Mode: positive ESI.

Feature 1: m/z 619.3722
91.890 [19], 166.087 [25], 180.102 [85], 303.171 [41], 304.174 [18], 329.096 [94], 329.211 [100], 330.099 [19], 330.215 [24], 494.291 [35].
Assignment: By mass alone: 166.087 C9H12NO2+. No formula scored well. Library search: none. It comes off at 4.4 min.

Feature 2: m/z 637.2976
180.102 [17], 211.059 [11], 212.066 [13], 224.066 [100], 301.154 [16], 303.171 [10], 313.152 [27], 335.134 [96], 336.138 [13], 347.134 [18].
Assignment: No formula scored well. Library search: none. It comes off at 4.5 min.

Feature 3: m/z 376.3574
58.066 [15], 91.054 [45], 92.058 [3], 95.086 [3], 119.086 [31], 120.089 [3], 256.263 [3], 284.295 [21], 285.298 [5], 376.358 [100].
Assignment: Peaks explained: 284.295 C18H38NO+, 256.263 C16H34NO+, 119.086 C9H11+, 95.086 C7H11+, 91.054 C7H7+, 58.066 C3H8N+. Likely formula C25H46NO ([M]+, ion C25H46NO+). Estimated probability 0.81. It comes off at 4.6 min.
Structure candidates for C25H46NO [M]+, most likely first: C[N+](C)(CCCCCCCCCCCCCCCCO)Cc1ccccc1 (in silico): 17% | not listed: 83%

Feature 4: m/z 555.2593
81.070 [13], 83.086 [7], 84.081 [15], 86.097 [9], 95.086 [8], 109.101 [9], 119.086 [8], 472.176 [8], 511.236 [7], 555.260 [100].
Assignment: By mass alone: 109.101 C8H13+, 84.081 C5H10N+, 81.070 C6H9+. No formula scored well. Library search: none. It comes off at 4.8 min.

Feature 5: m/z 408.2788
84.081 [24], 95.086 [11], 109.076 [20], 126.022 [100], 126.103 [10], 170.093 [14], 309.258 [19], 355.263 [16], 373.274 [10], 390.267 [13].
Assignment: Fragment formulas: 390.267 C20H40NO4S+, 126.022 C2H8NO3S+, 84.081 C5H10N+. Likely formula C20H41NO5S ([M+H]+, ion C20H42NO5S+). Estimated probability 0.79. It comes off at 4.9 min.
Structure candidates for C20H41NO5S [M+H]+, most likely first: CCCCCCCCCCCCCCCC(O)CC(=O)NCCS(=O)(=O)O (in silico): 11% | not listed: 89%

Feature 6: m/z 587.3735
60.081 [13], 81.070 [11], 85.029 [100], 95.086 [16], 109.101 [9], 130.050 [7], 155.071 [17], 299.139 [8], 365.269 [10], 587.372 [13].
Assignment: By mass alone: 155.071 C8H11O3+, 95.086 C7H11+, 85.029 C4H5O2+. Candidate ion formulas, none certain: C30H55N2O7S+, score 0.09. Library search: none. It comes off at 4.9 min.

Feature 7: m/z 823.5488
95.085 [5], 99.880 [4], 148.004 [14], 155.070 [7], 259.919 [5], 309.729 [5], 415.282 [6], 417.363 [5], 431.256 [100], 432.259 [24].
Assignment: By mass alone: 155.070 C8H11O3+, 95.085 C7H11+. No formula scored well. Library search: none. It comes off at 4.9 min.

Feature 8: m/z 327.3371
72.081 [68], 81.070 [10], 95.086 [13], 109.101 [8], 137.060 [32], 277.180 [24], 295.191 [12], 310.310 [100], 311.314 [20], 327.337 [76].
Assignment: Mass differences fit NH3 to 310.310. Fragments: 310.310 C20H40NO+, 72.081 C4H10N+. [M+H]+ of C20H42N2O; a weak lead is palmitoylputrescine, CCCCCCCCCCCCCCCC(=O)NCCCCN or something close to it. Likely class: Fatty Acyls. Estimated probability 0.57. It comes off at 5.0 min.
Structure candidates for C20H42N2O [M+H]+, most likely first: palmitoylputrescine, CCCCCCCCCCCCCCCC(=O)NCCCCN: 45% | not listed: 55%

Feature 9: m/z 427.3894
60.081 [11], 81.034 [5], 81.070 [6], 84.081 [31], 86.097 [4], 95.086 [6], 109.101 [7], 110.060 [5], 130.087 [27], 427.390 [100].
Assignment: Fragment formulas: 130.087 C6H12NO2+, 84.081 C5H10N+, 60.081 C3H10N+. Ion formula probably C25H51N2O3+. Likely class: Carboxylic acids and derivatives. Estimated probability 0.83. It comes off at 5.0 min.

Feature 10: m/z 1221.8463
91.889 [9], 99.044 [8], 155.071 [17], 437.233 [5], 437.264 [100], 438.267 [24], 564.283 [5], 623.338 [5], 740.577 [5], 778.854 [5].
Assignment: By mass alone: 155.071 C8H11O3+, 99.044 C5H7O2+. No formula scored well. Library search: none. It comes off at 5.0 min.

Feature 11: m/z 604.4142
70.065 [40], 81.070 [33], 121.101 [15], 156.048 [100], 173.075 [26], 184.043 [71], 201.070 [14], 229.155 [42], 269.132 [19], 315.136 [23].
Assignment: By mass alone: 121.101 C9H13+, 81.070 C6H9+, 70.065 C4H8N+. No formula scored well. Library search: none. It comes off at 5.3 min.

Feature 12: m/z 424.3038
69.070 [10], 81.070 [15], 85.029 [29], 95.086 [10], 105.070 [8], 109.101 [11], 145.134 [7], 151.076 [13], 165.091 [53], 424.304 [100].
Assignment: By mass alone: 109.101 C8H13+, 85.029 C4H5O2+, 81.070 C6H9+. Candidate ion formulas, none certain: C20H38N7O3+, score 0.49. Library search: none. It comes off at 5.6 min.

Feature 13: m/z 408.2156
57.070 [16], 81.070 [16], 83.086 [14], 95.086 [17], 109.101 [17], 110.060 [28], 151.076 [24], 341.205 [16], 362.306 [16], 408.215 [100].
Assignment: By mass alone: 110.060 C6H8NO+, 109.101 C8H13+, 95.086 C7H11+. No formula scored well. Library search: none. It comes off at 5.8 min.

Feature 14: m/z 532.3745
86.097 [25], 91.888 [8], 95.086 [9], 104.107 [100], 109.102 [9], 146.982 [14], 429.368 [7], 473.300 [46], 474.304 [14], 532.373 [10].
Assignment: Assigned ions: 473.300 C23H47NaO6P+, 104.107 C5H14NO+. Likely the lipid LPC O-18:0 (C26H56NO6P, [M+Na]+). Estimated probability 0.81. It comes off at 6.0 min.

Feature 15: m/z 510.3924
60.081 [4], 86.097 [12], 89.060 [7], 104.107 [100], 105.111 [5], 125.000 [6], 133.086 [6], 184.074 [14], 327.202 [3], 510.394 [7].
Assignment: Fragment formulas: 184.074 C5H15NO4P+, 125.000 C2H6O4P+, 104.107 C5H14NO+, 86.097 C5H12N+. Likely formula C26H56NO6P ([M+H]+, ion C26H57NO6P+). Likely class: Glycerophospholipids. Estimated probability 0.96. It comes off at 6.0 min.

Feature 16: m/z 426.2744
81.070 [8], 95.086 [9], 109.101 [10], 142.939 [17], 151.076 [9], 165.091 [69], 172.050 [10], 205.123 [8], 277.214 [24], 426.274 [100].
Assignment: By mass alone: 151.076 C9H11O2+, 109.101 C8H13+, 95.086 C7H11+. No formula scored well. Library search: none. It comes off at 6.2 min.

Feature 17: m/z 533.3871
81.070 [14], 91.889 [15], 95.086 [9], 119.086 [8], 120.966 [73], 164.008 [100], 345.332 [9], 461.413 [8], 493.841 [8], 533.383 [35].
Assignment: By mass alone: 119.086 C9H11+, 95.086 C7H11+, 81.070 C6H9+. No formula scored well. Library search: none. It comes off at 6.4 min.

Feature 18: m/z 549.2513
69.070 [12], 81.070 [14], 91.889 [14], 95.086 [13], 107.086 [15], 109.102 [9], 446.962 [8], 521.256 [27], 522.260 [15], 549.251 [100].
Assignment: Mass differences fit CO to 521.256. By mass alone: 107.086 C8H11+, 95.086 C7H11+, 81.070 C6H9+. No formula scored well. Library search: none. It comes off at 6.5 min.

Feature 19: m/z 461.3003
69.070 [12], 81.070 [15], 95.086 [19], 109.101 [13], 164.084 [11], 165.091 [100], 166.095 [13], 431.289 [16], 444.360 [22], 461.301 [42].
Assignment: Mass differences fit CH2O to 431.289. By mass alone: 109.101 C8H13+, 95.086 C7H11+, 81.070 C6H9+. Candidate ion formulas, none certain: C26H41N2O5+, score 0.09. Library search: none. It comes off at 6.6 min.

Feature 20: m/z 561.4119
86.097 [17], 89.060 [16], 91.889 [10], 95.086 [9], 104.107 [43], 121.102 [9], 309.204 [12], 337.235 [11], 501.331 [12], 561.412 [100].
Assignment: By mass alone: 104.107 C5H14NO+, 89.060 C4H9O2+, 86.097 C5H12N+. Candidate ion formulas, none certain: C29H57N2O8+, score 0.10. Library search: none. It comes off at 6.7 min.

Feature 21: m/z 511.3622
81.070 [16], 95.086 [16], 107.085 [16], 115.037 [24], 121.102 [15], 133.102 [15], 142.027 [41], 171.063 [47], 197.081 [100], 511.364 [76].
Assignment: By mass alone: 107.085 C8H11+, 95.086 C7H11+, 81.070 C6H9+. No formula scored well. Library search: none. It comes off at 6.7 min.

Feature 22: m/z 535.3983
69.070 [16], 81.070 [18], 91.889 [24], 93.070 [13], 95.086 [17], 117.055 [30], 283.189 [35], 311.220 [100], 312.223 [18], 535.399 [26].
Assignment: By mass alone: 117.055 C5H9O3+, 95.086 C7H11+, 81.070 C6H9+. No formula scored well. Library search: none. It comes off at 6.8 min.

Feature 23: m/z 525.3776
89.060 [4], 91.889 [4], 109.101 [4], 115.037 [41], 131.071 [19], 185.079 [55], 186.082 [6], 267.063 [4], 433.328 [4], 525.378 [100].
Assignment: By mass alone: 131.071 C6H11O3+, 109.101 C8H13+, 89.060 C4H9O2+. No formula scored well. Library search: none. It comes off at 6.9 min.

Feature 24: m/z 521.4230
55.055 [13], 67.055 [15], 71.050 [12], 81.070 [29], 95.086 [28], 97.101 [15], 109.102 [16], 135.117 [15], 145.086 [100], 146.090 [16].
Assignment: By mass alone: 145.086 C7H13O3+, 95.086 C7H11+, 81.070 C6H9+. No formula scored well. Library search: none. It comes off at 6.9 min.

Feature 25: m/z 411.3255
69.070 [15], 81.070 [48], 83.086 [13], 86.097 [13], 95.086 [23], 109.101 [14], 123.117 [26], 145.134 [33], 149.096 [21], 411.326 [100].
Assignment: By mass alone: 145.134 C7H17N2O+, 123.117 C9H15+, 81.070 C6H9+. No formula scored well. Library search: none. It comes off at 6.9 min.

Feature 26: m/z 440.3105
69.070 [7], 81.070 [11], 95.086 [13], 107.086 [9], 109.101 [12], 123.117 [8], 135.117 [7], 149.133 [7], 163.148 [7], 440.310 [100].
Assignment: By mass alone: 109.101 C8H13+, 95.086 C7H11+, 81.070 C6H9+. No formula scored well. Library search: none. It comes off at 7.0 min.

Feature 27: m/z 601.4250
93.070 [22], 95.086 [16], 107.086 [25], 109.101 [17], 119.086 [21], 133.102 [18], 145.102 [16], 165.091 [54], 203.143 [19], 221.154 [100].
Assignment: Peaks explained: 221.154 C14H21O2+, 165.091 C10H13O2+, 107.086 C8H11+, 93.070 C7H9+. Ion formula probably C40H57O4+. Estimated probability 0.62. It comes off at 7.0 min.

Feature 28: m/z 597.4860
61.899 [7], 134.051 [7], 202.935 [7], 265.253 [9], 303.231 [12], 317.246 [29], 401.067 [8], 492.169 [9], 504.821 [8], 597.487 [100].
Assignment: Ion formula probably C37H66NaO4+. This ion alone may not settle the call. It comes off at 7.6 min.

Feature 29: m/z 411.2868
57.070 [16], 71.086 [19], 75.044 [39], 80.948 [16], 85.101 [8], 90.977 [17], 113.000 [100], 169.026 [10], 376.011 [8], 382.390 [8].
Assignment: By mass alone: 75.044 C3H7O2+, 71.086 C5H11+, 57.070 C4H9+. Candidate ion formulas, none certain: C20H44O6P+, score 0.33. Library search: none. It comes off at 8.4 min.

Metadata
Organism or sample type: Homo sapiens
Mass spectrometer: Q Exactive
Preparation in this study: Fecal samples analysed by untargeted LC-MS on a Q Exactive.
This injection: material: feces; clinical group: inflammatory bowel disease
Dataset: IBD Stool Samples Metabolomics
